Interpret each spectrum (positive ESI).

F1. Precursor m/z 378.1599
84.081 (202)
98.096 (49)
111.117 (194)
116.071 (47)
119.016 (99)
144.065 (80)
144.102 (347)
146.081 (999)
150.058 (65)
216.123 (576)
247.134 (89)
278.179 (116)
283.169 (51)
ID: Low-mass fragments fit 146.081 C6H12NO3+, 144.102 C7H14NO2+, 144.065 C6H10NO3+, 111.117 C8H15+, 84.081 C5H10N+. No formula scored well. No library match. Eluted at 9.5 min.

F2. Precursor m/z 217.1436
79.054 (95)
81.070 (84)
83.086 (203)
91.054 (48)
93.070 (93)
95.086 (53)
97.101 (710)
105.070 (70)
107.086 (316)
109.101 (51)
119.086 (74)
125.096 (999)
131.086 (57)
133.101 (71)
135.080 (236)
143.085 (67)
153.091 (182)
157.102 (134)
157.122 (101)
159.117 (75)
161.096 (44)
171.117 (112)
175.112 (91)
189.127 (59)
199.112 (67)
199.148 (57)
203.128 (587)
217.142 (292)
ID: Tentatively 10-Methoxy-10-oxodecanoic acid, COC(=O)CCCCCCCCC(=O)O or a related isomer (C11H20O4, [M+H]+). Eluted at 9.3 min.
Annotated peaks: 217.142 = C11H21O4+ precursor; 203.128 = C10H19O4+; 157.122 = C9H17O2+; 153.091 = C9H13O2+; 135.080 = C9H11O+; 133.101 = C10H13+; 131.086 = C10H11+; 125.096 = C8H13O+; 119.086 = C9H11+; 109.101 = C8H13+; 107.086 = C8H11+; 105.070 = C8H9+; 97.101 = C7H13+; 95.086 = C7H11+; 93.070 = C7H9+; 91.054 = C7H7+; 83.086 = C6H11+; 81.070 = C6H9+; 79.054 = C6H7+
Chance of each structure for C11H20O4 [M+H]+: Dimethyl azelate, COC(=O)CCCCCCCC(=O)OC: 0.16; azelaic acid monoethyl ester, CCOC(=O)CCCCCCCC(=O)O: 0.07; 10-Methoxy-10-oxodecanoic acid, COC(=O)CCCCCCCCC(=O)O: 0.06; not listed: 0.71

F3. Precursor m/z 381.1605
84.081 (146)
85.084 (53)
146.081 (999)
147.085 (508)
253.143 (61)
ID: Low-mass fragments fit 146.081 C6H12NO3+, 84.081 C5H10N+. No formula scored well. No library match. Eluted at 9.4 min.

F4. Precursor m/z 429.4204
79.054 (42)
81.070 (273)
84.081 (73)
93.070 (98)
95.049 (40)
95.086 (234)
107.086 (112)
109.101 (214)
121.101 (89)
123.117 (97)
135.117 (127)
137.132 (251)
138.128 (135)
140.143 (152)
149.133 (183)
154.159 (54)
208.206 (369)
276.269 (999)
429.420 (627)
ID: Tentatively CC(C)=CCNCCCCN(CC=C(C)C)CC1C(C)=CCC2C(C)(C)CCCC12C or a related isomer (C29H52N2, [M+H]+). Eluted at 9.0 min.
Annotated peaks: 429.420 = C29H53N2+ precursor; 276.269 = C19H34N+; 208.206 = C14H26N+; 154.159 = C10H20N+; 149.133 = C11H17+; 140.143 = C9H18N+; 138.128 = C9H16N+; 137.132 = C10H17+; 135.117 = C10H15+; 123.117 = C9H15+; 121.101 = C9H13+; 109.101 = C8H13+; 107.086 = C8H11+; 95.086 = C7H11+; 93.070 = C7H9+; 84.081 = C5H10N+; 81.070 = C6H9+; 79.054 = C6H7+
Chance of each structure for C29H52N2 [M+H]+: CC(C)=CCNCCCCN(CC=C(C)C)CC1C(C)=CCC2C(C)(C)CCCC12C: 0.19; CC(C)=CCCC(C)=CCCC(C)=CCNCCCCNCC=C(C)CCC=C(C)C (in silico): 0.10; not listed: 0.71

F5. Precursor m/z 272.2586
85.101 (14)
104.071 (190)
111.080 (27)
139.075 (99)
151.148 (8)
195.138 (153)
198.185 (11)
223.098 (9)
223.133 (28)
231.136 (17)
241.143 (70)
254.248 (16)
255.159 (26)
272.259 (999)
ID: Ion C16H34NO2+, likely [M+H]+ of C16H33NO2; structure open. Eluted at 9.1 min.

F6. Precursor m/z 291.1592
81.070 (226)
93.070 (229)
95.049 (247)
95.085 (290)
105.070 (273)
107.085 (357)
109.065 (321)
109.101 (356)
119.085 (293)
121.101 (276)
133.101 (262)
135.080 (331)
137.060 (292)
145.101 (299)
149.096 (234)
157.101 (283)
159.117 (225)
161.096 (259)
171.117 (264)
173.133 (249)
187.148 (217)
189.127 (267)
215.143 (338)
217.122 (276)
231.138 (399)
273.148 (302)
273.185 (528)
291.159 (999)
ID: Composition C17H23O4+; not identified further. Eluted at 9.0 min.
Annotated peaks: 291.159 = C17H23O4+ precursor; 273.148 = C17H21O3+; 231.138 = C15H19O2+; 217.122 = C14H17O2+; 215.143 = C15H19O+; 189.127 = C13H17O+; 187.148 = C14H19+; 173.133 = C13H17+; 171.117 = C13H15+; 161.096 = C11H13O+; 159.117 = C12H15+; 157.101 = C12H13+; 149.096 = C10H13O+; 145.101 = C11H13+; 137.060 = C8H9O2+; 135.080 = C9H11O+; 133.101 = C10H13+; 121.101 = C9H13+; 119.085 = C9H11+; 109.101 = C8H13+; 109.065 = C7H9O+; 107.085 = C8H11+; 105.070 = C8H9+; 95.085 = C7H11+; 95.049 = C6H7O+; 93.070 = C7H9+; 81.070 = C6H9+

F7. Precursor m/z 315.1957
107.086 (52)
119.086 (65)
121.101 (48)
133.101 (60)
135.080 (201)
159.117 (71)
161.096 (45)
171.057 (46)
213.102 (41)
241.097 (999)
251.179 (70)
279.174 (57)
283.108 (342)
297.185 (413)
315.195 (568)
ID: Composition C20H27O3+; not identified further. Much of the strong signal is not assigned to this ion. Eluted at 9.2 min.

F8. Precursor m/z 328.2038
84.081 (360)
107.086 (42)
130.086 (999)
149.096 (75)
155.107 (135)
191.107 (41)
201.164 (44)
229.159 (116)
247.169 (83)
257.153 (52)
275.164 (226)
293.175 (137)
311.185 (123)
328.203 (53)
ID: Low-mass fragments fit 155.107 C9H15O2+, 149.096 C10H13O+, 130.086 C6H12NO2+, 84.081 C5H10N+. No formula scored well. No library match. Eluted at 9.1 min.

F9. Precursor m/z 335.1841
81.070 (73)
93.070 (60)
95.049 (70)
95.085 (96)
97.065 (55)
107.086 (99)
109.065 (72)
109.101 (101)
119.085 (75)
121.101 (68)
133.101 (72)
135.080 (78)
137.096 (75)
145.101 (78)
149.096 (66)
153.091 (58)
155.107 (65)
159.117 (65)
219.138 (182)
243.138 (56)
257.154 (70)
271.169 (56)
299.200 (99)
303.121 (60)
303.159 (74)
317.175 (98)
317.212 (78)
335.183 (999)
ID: Ion C17H28NaO5+, likely [M+Na]+ of C17H28O5; structure open. This ion alone may not settle the call. Eluted at 8.9 min.
Annotated peaks: 335.183 = C17H28NaO5+ precursor; 257.154 = C17H21O2+; 243.138 = C16H19O2+; 219.138 = C14H19O2+; 159.117 = C12H15+; 155.107 = C9H15O2+; 153.091 = C9H13O2+; 149.096 = C10H13O+; 145.101 = C11H13+; 137.096 = C9H13O+; 135.080 = C9H11O+; 133.101 = C10H13+; 121.101 = C9H13+; 119.085 = C9H11+; 109.101 = C8H13+; 109.065 = C7H9O+; 107.086 = C8H11+; 97.065 = C6H9O+; 95.085 = C7H11+; 95.049 = C6H7O+; 93.070 = C7H9+; 81.070 = C6H9+

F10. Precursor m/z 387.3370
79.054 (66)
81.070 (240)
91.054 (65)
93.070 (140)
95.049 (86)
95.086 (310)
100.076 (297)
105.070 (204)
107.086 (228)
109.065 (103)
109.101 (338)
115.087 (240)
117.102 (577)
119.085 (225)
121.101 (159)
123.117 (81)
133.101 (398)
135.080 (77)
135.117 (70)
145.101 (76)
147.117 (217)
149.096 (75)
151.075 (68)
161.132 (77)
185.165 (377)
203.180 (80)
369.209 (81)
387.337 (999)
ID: Formula candidates: C25H43N2O+ 0.76. If right, neutral C25H42N2O, [M+H]+. If C25H43N2O+: peaks explained: 203.180 C15H23+, 185.165 C10H21N2O+, 161.132 C12H17+, 149.096 C10H13O+, 147.117 C11H15+, 145.101 C11H13+, 135.117 C10H15+, 135.080 C9H11O+, 133.101 C10H13+, 123.117 C9H15+, 121.101 C9H13+, 119.085 C9H11+, 117.102 C5H13N2O+, 115.087 C5H11N2O+, 109.101 C8H13+, 109.065 C7H9O+, 107.086 C8H11+, 105.070 C8H9+, 100.076 C5H10NO+, 95.086 C7H11+, 95.049 C6H7O+, 93.070 C7H9+, 91.054 C7H7+, 81.070 C6H9+, 79.054 C6H7+. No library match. Eluted at 9.3 min.

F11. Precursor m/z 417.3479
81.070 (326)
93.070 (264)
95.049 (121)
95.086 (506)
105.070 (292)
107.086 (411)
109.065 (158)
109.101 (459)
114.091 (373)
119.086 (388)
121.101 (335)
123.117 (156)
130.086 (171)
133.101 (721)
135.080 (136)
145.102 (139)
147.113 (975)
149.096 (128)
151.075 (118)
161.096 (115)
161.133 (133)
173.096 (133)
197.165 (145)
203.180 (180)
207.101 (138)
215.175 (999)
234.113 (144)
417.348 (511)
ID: Formula candidates: C26H45N2O2+ 0.74. If right, neutral C26H44N2O2, [M+H]+. If C26H45N2O2+: fragments: 215.175 C11H23N2O2+, 203.180 C15H23+, 197.165 C11H21N2O+, 173.096 C12H13O+, 161.133 C12H17+, 161.096 C11H13O+, 151.075 C9H11O2+, 149.096 C10H13O+, 147.113 C6H15N2O2+, 145.102 C11H13+, 135.080 C9H11O+, 133.101 C10H13+, 130.086 C6H12NO2+, 123.117 C9H15+, 121.101 C9H13+, 119.086 C9H11+, 114.091 C6H12NO+, 109.101 C8H13+, 109.065 C7H9O+, 107.086 C8H11+, 105.070 C8H9+, 95.086 C7H11+, 95.049 C6H7O+, 93.070 C7H9+, 81.070 C6H9+. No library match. Eluted at 9.4 min.

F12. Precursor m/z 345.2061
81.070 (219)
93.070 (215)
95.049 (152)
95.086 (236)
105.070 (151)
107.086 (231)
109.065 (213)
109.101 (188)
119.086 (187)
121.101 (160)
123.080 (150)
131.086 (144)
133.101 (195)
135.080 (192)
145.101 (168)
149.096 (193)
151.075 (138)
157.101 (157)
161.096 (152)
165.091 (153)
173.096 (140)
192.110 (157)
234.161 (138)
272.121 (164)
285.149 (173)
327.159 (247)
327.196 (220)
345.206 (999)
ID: Composition C21H29O4+; not identified further. Eluted at 9.1 min.
Annotated peaks: 345.206 = C21H29O4+ precursor; 327.196 = C21H27O3+; 285.149 = C18H21O3+; 234.161 = C15H22O2+•; 173.096 = C12H13O+; 165.091 = C10H13O2+; 161.096 = C11H13O+; 157.101 = C12H13+; 151.075 = C9H11O2+; 149.096 = C10H13O+; 145.101 = C11H13+; 135.080 = C9H11O+; 133.101 = C10H13+; 131.086 = C10H11+; 123.080 = C8H11O+; 121.101 = C9H13+; 119.086 = C9H11+; 109.101 = C8H13+; 109.065 = C7H9O+; 107.086 = C8H11+; 105.070 = C8H9+; 95.086 = C7H11+; 95.049 = C6H7O+; 93.070 = C7H9+; 81.070 = C6H9+

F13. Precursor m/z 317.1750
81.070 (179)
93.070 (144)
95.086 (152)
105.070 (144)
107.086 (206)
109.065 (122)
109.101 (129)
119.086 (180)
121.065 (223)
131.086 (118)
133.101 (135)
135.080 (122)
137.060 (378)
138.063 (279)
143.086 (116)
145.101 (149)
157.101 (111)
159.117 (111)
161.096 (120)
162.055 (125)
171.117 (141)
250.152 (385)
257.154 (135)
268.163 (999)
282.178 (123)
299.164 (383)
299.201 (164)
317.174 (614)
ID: Composition C19H25O4+; not identified further. Eluted at 9.3 min.
Annotated peaks: 317.174 = C19H25O4+ precursor; 299.164 = C19H23O3+; 257.154 = C17H21O2+; 171.117 = C13H15+; 161.096 = C11H13O+; 159.117 = C12H15+; 157.101 = C12H13+; 145.101 = C11H13+; 143.086 = C11H11+; 137.060 = C8H9O2+; 135.080 = C9H11O+; 133.101 = C10H13+; 131.086 = C10H11+; 121.065 = C8H9O+; 119.086 = C9H11+; 109.101 = C8H13+; 109.065 = C7H9O+; 107.086 = C8H11+; 105.070 = C8H9+; 95.086 = C7H11+; 93.070 = C7H9+; 81.070 = C6H9+

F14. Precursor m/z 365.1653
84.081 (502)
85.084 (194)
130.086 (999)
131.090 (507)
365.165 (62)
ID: Low-mass fragments fit 130.086 C6H12NO2+, 84.081 C5H10N+. No formula scored well. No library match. Eluted at 9.3 min.

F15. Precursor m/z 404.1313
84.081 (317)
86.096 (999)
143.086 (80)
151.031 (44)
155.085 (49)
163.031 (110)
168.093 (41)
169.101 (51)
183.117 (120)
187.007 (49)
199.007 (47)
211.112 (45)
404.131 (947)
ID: Low-mass fragments fit 169.101 C13H13+, 143.086 C11H11+, 86.096 C5H12N+, 84.081 C5H10N+. No formula scored well. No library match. Eluted at 8.9 min.

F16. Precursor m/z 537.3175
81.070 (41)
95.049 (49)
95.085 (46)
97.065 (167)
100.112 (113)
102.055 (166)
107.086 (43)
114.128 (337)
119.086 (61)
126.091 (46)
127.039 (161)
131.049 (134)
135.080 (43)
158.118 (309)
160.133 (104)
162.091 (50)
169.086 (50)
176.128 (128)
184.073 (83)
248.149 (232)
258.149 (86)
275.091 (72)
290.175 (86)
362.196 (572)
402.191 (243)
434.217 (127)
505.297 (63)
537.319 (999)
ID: Formula candidates: C28H45N2O8+ 0.78. If C28H45N2O8+: fragment formulas: 434.217 C23H32NO7+, 362.196 C20H28NO5+, 290.175 C17H24NO3+, 275.091 C15H15O5+, 258.149 C16H20NO2+, 248.149 C11H22NO5+, 176.128 C8H18NO3+, 169.086 C9H13O3+, 162.091 C10H12NO+, 160.133 C8H18NO2+, 158.118 C8H16NO2+, 135.080 C9H11O+, 131.049 C9H7O+, 127.039 C6H7O3+, 126.091 C7H12NO+, 119.086 C9H11+, 114.128 C7H16N+, 107.086 C8H11+, 102.055 C4H8NO2+, 100.112 C6H14N+, 97.065 C6H9O+, 95.085 C7H11+, 95.049 C6H7O+, 81.070 C6H9+. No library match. Eluted at 9.1 min.

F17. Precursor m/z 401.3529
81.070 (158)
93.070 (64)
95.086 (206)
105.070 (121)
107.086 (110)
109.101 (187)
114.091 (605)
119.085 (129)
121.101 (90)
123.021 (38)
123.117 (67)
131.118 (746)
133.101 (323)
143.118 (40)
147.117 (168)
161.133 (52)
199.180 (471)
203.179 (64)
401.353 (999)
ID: Formula candidates: C26H45N2O+ 0.77. If right, neutral C26H44N2O, [M+H]+. If C26H45N2O+: fragments: 203.179 C15H23+, 199.180 C11H23N2O+, 161.133 C12H17+, 147.117 C11H15+, 143.118 C7H15N2O+, 133.101 C10H13+, 131.118 C6H15N2O+, 123.117 C9H15+, 121.101 C9H13+, 119.085 C9H11+, 114.091 C6H12NO+, 109.101 C8H13+, 107.086 C8H11+, 105.070 C8H9+, 95.086 C7H11+, 93.070 C7H9+, 81.070 C6H9+. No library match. Eluted at 9.4 min.

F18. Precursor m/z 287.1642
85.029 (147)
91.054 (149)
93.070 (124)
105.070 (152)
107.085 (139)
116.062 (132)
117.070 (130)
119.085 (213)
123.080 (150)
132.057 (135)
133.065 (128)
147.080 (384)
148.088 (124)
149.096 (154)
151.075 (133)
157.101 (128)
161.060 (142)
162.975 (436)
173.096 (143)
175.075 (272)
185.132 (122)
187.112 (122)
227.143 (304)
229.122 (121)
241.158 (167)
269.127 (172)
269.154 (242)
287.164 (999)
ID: Composition C18H23O3+; not identified further. Eluted at 9.0 min.
Annotated peaks: 287.164 = C18H23O3+ precursor; 269.154 = C18H21O2+; 241.158 = C17H21O+; 229.122 = C15H17O2+; 227.143 = C16H19O+; 187.112 = C13H15O+; 185.132 = C14H17+; 175.075 = C11H11O2+; 173.096 = C12H13O+; 161.060 = C10H9O2+; 157.101 = C12H13+; 151.075 = C9H11O2+; 149.096 = C10H13O+; 148.088 = C10H12O+•; 147.080 = C10H11O+; 133.065 = C9H9O+; 132.057 = C9H8O+•; 123.080 = C8H11O+; 119.085 = C9H11+; 117.070 = C9H9+; 116.062 = C9H8+•; 107.085 = C8H11+; 105.070 = C8H9+; 93.070 = C7H9+; 91.054 = C7H7+; 85.029 = C4H5O2+

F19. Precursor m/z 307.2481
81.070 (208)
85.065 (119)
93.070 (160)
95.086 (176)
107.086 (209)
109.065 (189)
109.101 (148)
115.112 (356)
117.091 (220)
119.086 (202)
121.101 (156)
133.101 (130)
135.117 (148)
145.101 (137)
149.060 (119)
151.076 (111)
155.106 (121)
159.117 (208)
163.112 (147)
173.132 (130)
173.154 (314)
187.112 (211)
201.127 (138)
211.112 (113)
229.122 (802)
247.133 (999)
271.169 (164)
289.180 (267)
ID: Ion C16H35O5+, likely [M+H]+ of C16H34O5; structure open. Eluted at 9.1 min.
Annotated peaks: 173.154 = C10H21O2+; 163.112 = C11H15O+; 159.117 = C12H15+; 155.106 = C9H15O2+; 145.101 = C11H13+; 135.117 = C10H15+; 133.101 = C10H13+; 121.101 = C9H13+; 119.086 = C9H11+; 117.091 = C6H13O2+; 115.112 = C7H15O+; 109.101 = C8H13+; 109.065 = C7H9O+; 107.086 = C8H11+; 95.086 = C7H11+; 93.070 = C7H9+; 85.065 = C5H9O+; 81.070 = C6H9+
Chance of each structure for C16H34O5 [M+H]+: CCCCOCC(C)OCC(C)OCC(C)OCC(C)O: 0.09; 2-[2-[2-(2-butoxypropoxy)propoxy]propoxy]propan-1-ol, CCCCOC(C)COC(C)COC(C)COC(C)CO: 0.04; not listed: 0.87

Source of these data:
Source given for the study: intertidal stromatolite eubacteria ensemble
MS platform: Q Exactive
This injection: material: pool water (dissolved organic matter); setting: marine water; extract: methanol (100%); site: S9; method: C18 reverse phase, positive ESI, Q Exactive
Data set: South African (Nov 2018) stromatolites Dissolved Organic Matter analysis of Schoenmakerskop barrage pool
